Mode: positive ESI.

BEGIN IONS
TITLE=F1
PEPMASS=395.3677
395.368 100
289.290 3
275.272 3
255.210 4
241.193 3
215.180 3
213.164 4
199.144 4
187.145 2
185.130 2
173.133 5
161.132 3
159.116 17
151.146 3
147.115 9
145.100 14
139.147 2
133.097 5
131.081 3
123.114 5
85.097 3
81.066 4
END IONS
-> Best ion formula, uncertain: C29H47+. Confidence 0.88. RT 5.1 min.
Possible structures (probability): Ikshusterol, CCC(CCC(C)C1CCC2C3C(O)C=C4CC(O)CCC4(C)C3CCC12C)C(C)C as [M+H-2H2O]+ (0.19) | Stigmast-4-ene-3,6-diol, CCC(CCC(C)C1CCC2C3CC(O)C4=CC(O)CCC4(C)C3CCC12C)C(C)C as [M+H-2H2O]+ (0.04) | CCC(CCC(C)C1CCC2C3C=CC4=CC=CCC4(C)C3CCC12C)C(C)C as [M+H]+ (0.04) | none of these (0.73)
Annotated peaks: m/z 139.147 C10H19+ | m/z 145.100 C11H13+ | m/z 147.115 C11H15+ | m/z 151.146 C11H19+ | m/z 159.116 C12H15+ | m/z 161.132 C12H17+ | m/z 173.133 C13H17+ | m/z 185.130 C14H17+ | m/z 213.164 C16H21+ | m/z 215.180 C16H23+ | m/z 241.193 C18H25+ | m/z 255.210 C19H27+ | m/z 275.272 C20H35+ | m/z 289.290 C21H37+ | m/z 395.368 C29H47+ precursor

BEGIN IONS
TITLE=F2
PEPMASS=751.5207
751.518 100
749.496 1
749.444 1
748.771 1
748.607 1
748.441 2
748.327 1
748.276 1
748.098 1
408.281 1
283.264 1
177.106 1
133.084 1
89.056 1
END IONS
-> Composition C37H76NaO13+; not identified further. Another ion of the same compound would help confirm this. RT 4.8 min.

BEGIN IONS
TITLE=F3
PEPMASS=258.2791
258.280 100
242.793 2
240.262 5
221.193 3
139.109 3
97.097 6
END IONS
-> Best ion formula, uncertain: C16H36NO+. This scan alone may not settle the call. RT 4.5 min.

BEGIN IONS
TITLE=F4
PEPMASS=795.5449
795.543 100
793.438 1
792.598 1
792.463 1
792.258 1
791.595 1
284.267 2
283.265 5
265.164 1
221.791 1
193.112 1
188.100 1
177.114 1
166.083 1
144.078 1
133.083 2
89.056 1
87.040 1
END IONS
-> Best ion formula, uncertain: C39H80NaO14+. Another ion of the same compound would help confirm this. RT 4.8 min.

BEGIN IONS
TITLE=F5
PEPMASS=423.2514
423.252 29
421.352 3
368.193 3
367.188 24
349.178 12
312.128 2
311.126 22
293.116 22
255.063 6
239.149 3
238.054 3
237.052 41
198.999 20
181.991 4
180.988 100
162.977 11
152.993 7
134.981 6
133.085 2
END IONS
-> [M+H]+ of C20H39O7P, probably dibutyl 2-dibutoxyphosphorylbutanedioate, CCCCOC(=O)CC(C(=O)OCCCC)P(=O)(OCCCC)OCCCC. Confidence 0.76. RT 4.9 min.
Possible structures for C20H39O7P [M+H]+ (probability): dibutyl 2-dibutoxyphosphorylbutanedioate, CCCCOC(=O)CC(C(=O)OCCCC)P(=O)(OCCCC)OCCCC (0.76) | none of these (0.24)
Annotated peaks: m/z 152.993 C3H6O5P+ | m/z 162.977 C4H4O5P+ | m/z 180.988 C4H6O6P+ | m/z 198.999 C4H8O7P+ | m/z 237.052 C8H14O6P+ | m/z 255.063 C8H16O7P+ | m/z 293.116 C12H22O6P+ | m/z 311.126 C12H24O7P+ | m/z 349.178 C16H30O6P+ loss of C4H10O | m/z 367.188 C16H32O7P+ loss of C4H8 | m/z 423.252 C20H40O7P+ precursor

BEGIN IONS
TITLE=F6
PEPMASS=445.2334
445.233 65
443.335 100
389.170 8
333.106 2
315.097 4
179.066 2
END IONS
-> Best ion formula, uncertain: C20H39NaO7P+. Some main peaks are unassigned, so the spectrum may be mixed. RT 4.9 min.

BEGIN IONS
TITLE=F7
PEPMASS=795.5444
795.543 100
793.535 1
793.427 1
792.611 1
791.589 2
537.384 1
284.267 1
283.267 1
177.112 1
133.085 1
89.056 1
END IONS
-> Best ion formula, uncertain: C39H80NaO14+. Another ion of the same compound would help confirm this. RT 4.8 min.

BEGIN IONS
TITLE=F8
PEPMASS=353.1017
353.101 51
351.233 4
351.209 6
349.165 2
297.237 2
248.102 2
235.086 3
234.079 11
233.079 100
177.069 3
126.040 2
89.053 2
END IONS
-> Ion C18H18NaO6+, likely [M+Na]+ of C18H18O6; structure open. This scan alone may not settle the call. Confidence 0.91. RT 4.3 min.
Possible structures for C18H18O6 [M+Na]+ (probability): 4-(2-hydroxybenzoyl)oxybutyl 2-hydroxybenzoate, O=C(OCCCCOC(=O)c1ccccc1O)c1ccccc1O (in silico) (0.14) | 3-(2-hydroxybenzoyl)oxybutyl 2-hydroxybenzoate, CC(CCOC(=O)c1ccccc1O)OC(=O)c1ccccc1O (0.05) | none of these (0.81)

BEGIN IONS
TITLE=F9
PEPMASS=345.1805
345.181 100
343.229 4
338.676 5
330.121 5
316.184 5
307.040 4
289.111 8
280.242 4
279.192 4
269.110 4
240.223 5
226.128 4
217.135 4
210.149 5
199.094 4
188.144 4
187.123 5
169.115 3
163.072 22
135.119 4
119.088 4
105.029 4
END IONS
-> Best ion formula, uncertain: C19H25N2O4+. RT 4.4 min.

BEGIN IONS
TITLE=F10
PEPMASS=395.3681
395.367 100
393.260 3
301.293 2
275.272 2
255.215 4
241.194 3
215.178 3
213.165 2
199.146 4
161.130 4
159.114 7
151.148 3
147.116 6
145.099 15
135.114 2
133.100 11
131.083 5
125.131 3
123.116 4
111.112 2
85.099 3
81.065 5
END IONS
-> Best ion formula, uncertain: C29H47+. Confidence 0.77. RT 5.2 min.
Possible structures (probability): Ikshusterol, CCC(CCC(C)C1CCC2C3C(O)C=C4CC(O)CCC4(C)C3CCC12C)C(C)C as [M+H-2H2O]+ (0.21) | CC=C(CCC(C)C1CCC2C3CC=C4C=CCCC4(C)C3CCC12C)C(C)C as [M+H]+ (0.10) | CCC(C=CC(C)C1CCC2C3CC=C4CC=CCC4(C)C3CCC12C)C(C)C as [M+H]+ (0.10) | none of these (0.59)
Annotated peaks: m/z 123.116 C9H15+ | m/z 125.131 C9H17+ | m/z 133.100 C10H13+ | m/z 135.114 C10H15+ | m/z 145.099 C11H13+ | m/z 147.116 C11H15+ | m/z 151.148 C11H19+ | m/z 161.130 C12H17+ | m/z 199.146 C15H19+ | m/z 215.178 C16H23+ | m/z 241.194 C18H25+ | m/z 275.272 C20H35+ | m/z 395.367 C29H47+ precursor

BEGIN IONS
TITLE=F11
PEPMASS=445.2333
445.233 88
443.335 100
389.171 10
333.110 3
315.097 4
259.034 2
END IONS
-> Best ion formula, uncertain: C20H39NaO7P+. RT 4.9 min.

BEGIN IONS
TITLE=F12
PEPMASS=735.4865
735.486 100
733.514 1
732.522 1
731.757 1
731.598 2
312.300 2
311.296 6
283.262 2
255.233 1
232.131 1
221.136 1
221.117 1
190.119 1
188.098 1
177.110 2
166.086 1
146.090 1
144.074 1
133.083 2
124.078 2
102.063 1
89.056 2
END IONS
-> Composition C36H72NaO13+; not identified further. Another ion of the same compound would help confirm this. RT 5.0 min.

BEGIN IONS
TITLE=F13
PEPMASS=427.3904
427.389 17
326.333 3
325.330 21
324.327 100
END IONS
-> [M+H]+ of C25H50N2O3; a weak lead is carboxymethyl-dimethyl-[3-(octadecanoylamino)propyl]azanium, CCCCCCCCCCCCCCCCCC(=O)NCCC[N+](C)(C)CC(=O)[O-] or something close to it. Confidence 0.69. RT 4.8 min.
Possible structures for C25H50N2O3 [M+H]+ (probability): carboxymethyl-dimethyl-[3-(octadecanoylamino)propyl]azanium, CCCCCCCCCCCCCCCCCC(=O)NCCC[N+](C)(C)CC(=O)[O-] (0.69) | CC(C)CCCCCCCCCCCCCCC(=O)NCCC[N+](C)(C)CC(=O)[O-] (0.06) | none of these (0.25)
Annotated peaks: m/z 324.327 C21H42NO+ | m/z 427.389 C25H51N2O3+ precursor

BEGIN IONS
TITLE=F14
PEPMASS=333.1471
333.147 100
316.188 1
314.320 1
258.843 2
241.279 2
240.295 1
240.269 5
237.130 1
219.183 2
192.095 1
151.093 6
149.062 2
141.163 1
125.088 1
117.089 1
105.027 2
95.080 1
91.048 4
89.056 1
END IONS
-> Composition C20H22NaO3+; not identified further. Another ion of the same compound would help confirm this. RT 5.2 min.

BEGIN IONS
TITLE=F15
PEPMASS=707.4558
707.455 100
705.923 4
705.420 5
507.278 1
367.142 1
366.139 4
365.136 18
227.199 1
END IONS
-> Best ion formula, uncertain: C34H68NaO13+. Another ion of the same compound would help confirm this. RT 4.6 min.

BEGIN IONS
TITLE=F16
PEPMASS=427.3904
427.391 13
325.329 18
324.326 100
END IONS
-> [M+H]+ of C25H50N2O3; a weak lead is carboxymethyl-dimethyl-[3-(octadecanoylamino)propyl]azanium, CCCCCCCCCCCCCCCCCC(=O)NCCC[N+](C)(C)CC(=O)[O-] or something close to it. Confidence 0.69. RT 4.8 min.
Possible structures for C25H50N2O3 [M+H]+ (probability): carboxymethyl-dimethyl-[3-(octadecanoylamino)propyl]azanium, CCCCCCCCCCCCCCCCCC(=O)NCCC[N+](C)(C)CC(=O)[O-] (0.69) | CC(C)CCCCCCCCCCCCCCC(=O)NCCC[N+](C)(C)CC(=O)[O-] (0.06) | none of these (0.25)
Annotated peaks: m/z 324.326 C21H42NO+ | m/z 427.391 C25H51N2O3+ precursor

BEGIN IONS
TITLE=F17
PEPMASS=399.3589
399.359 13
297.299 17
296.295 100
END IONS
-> Likely pendecamaine, CCCCCCCCCCCCCCCC(=O)NCCC[N+](C)(C)CC(=O)[O-] or a close isomer (C23H46N2O3, [M+H]+). Likely class: Carboxylic acids and derivatives. Confidence 0.80. RT 4.4 min.
Possible structures for C23H46N2O3 [M+H]+ (probability): pendecamaine, CCCCCCCCCCCCCCCC(=O)NCCC[N+](C)(C)CC(=O)[O-] (0.80) | none of these (0.20)
Annotated peaks: m/z 296.295 C19H38NO+ | m/z 399.359 C23H47N2O3+ precursor

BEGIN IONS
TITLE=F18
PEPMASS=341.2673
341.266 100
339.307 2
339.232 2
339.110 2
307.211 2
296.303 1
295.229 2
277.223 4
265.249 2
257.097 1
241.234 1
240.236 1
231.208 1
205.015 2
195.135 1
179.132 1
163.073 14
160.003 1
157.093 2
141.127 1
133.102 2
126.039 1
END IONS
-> Best ion formula, uncertain: C20H37O4+. Another ion of the same compound would help confirm this. RT 4.8 min.

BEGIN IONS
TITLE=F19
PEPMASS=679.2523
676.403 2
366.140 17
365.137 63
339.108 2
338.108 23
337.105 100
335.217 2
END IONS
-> Candidate ion formulas, none certain: C40H39O10+ (89% of fragment height). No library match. RT 4.5 min.

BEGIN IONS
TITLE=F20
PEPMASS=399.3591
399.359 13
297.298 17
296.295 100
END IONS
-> Likely pendecamaine, CCCCCCCCCCCCCCCC(=O)NCCC[N+](C)(C)CC(=O)[O-] or a close isomer (C23H46N2O3, [M+H]+). Confidence 0.80. RT 4.4 min.
Possible structures for C23H46N2O3 [M+H]+ (probability): pendecamaine, CCCCCCCCCCCCCCCC(=O)NCCC[N+](C)(C)CC(=O)[O-] (0.80) | none of these (0.20)
Annotated peaks: m/z 296.295 C19H38NO+ | m/z 399.359 C23H47N2O3+ precursor

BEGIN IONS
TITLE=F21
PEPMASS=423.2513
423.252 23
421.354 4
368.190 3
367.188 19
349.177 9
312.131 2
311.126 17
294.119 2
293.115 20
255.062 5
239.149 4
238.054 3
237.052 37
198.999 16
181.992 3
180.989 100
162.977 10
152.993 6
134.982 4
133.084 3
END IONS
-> [M+H]+ of C20H39O7P, probably dibutyl 2-dibutoxyphosphorylbutanedioate, CCCCOC(=O)CC(C(=O)OCCCC)P(=O)(OCCCC)OCCCC. Confidence 0.76. RT 4.9 min.
Possible structures for C20H39O7P [M+H]+ (probability): dibutyl 2-dibutoxyphosphorylbutanedioate, CCCCOC(=O)CC(C(=O)OCCCC)P(=O)(OCCCC)OCCCC (0.76) | none of these (0.24)
Annotated peaks: m/z 152.993 C3H6O5P+ | m/z 162.977 C4H4O5P+ | m/z 180.989 C4H6O6P+ | m/z 237.052 C8H14O6P+ | m/z 255.062 C8H16O7P+ | m/z 293.115 C12H22O6P+ | m/z 311.126 C12H24O7P+ | m/z 349.177 C16H30O6P+ loss of C4H10O | m/z 367.188 C16H32O7P+ loss of C4H8 | m/z 423.252 C20H40O7P+ precursor

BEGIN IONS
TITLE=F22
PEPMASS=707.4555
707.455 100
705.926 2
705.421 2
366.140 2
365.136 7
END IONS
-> Best ion formula, uncertain: C34H68NaO13+. Another ion of the same compound would help confirm this. RT 4.7 min.

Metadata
Source: Homo sapiens
Acquired on: maXis
Material: skin
Clinical group: healthy
Study: DrugMetabolism
MassIVE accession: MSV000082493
